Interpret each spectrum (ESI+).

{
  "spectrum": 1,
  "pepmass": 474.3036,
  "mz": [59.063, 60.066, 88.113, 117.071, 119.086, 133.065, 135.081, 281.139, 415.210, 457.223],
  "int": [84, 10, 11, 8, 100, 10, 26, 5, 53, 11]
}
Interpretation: Fragments with one fitting formula: 119.086 C9H11+, 117.071 C9H9+, 88.113 C5H14N+. No formula scored well. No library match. RT = 47 s

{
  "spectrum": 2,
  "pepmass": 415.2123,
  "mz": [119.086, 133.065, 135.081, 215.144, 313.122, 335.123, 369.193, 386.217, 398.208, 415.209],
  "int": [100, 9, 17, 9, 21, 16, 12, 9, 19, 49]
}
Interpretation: Ion formula probably C24H31O6+. RT = 68 s.
Peak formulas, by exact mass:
119.086 C9H11+
133.065 C9H9O+
135.081 C9H11O+
215.144 C15H19O+
313.122 C22H17O2+ (C2H14O4 lost)
398.208 C24H30O5+•
415.209 C24H31O6+ (precursor)

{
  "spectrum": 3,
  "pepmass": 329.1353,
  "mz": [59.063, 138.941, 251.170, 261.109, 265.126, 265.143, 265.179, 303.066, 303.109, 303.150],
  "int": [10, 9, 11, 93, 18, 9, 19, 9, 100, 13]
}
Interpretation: Ion formula probably C17H22NaO5+. RT = 31 s

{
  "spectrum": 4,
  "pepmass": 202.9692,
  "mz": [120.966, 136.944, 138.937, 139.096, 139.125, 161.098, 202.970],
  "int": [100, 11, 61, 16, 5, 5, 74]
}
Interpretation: Reads as inorganic or metal-containing ion. RT = 26 s

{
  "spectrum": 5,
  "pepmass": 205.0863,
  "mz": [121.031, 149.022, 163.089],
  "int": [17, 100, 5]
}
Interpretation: Likely formula C12H12O3 ([M+H]+, ion C12H13O3+). Some main peaks are unassigned, so the spectrum may be mixed. RT = 5 s

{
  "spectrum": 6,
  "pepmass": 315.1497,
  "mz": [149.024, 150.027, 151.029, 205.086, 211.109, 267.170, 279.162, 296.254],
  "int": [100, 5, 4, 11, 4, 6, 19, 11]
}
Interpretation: Tentatively Benzyl butyl phthalate, CCCCOC(=O)c1ccccc1C(=O)OCc1ccccc1 or a related isomer (C19H20O4, [M+H]+). What was isolated is the M+2 isotope of that ion. RT = 64 s

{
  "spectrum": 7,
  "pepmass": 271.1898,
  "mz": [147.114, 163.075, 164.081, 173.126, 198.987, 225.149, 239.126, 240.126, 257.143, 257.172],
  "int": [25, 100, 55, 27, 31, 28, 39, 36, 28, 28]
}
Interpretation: Mass differences fit C2H6O to 225.149. No formula scored well. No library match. RT = 33 s

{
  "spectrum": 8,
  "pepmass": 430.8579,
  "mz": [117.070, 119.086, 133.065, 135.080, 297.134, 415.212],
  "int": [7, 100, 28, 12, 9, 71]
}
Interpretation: Fragments with one fitting formula: 119.086 C9H11+, 117.070 C9H9+. No formula scored well. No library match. RT = 37 s

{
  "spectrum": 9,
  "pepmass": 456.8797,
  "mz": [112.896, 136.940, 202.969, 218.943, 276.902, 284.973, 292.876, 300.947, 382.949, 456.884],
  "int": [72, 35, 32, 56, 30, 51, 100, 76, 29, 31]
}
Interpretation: Reads as inorganic or metal-containing ion. RT = 23 s

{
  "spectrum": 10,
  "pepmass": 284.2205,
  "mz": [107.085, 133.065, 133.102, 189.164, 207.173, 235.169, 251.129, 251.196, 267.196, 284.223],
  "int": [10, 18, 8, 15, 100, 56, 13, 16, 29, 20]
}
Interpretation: Likely formula C16H26O3 ([M+NH4]+, ion C16H30NO3+). RT = 59 s

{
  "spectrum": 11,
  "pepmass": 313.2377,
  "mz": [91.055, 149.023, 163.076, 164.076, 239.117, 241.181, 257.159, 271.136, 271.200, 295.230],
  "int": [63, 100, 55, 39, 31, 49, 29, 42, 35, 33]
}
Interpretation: Ion formula probably C18H33O4+. Some main peaks are unassigned, so the spectrum may be mixed. RT = 34 s

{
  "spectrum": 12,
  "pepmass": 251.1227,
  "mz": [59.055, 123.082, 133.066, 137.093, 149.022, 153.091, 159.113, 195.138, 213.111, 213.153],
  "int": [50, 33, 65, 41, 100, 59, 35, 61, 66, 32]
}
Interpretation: No formula scored well. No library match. RT = 31 s

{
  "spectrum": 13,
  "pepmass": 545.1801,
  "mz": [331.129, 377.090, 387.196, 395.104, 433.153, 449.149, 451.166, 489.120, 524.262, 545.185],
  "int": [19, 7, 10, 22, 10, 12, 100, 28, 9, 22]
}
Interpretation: Mass differences fit C4H8 to 489.120. Ranked ion formulas (unconfirmed): C23H33N2O11S+ 0.13. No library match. RT = 53 s

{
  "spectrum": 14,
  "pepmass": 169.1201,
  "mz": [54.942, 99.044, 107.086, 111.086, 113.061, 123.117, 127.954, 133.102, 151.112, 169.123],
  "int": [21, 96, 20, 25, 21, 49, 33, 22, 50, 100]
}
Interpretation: No formula scored well. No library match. RT = 36 s

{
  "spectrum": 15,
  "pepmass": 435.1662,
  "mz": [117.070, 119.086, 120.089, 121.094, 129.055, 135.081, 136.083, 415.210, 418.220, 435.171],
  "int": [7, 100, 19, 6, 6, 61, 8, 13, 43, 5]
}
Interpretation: Fragments with one fitting formula: 135.081 C9H11O+, 129.055 C6H9O3+, 119.086 C9H11+, 117.070 C9H9+. No formula scored well. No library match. RT = 34 s

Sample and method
Organism: Mus musculus
Method: QTOF positive mode
Time: 1 year old
Material: retinal tissue
Sex: male
Data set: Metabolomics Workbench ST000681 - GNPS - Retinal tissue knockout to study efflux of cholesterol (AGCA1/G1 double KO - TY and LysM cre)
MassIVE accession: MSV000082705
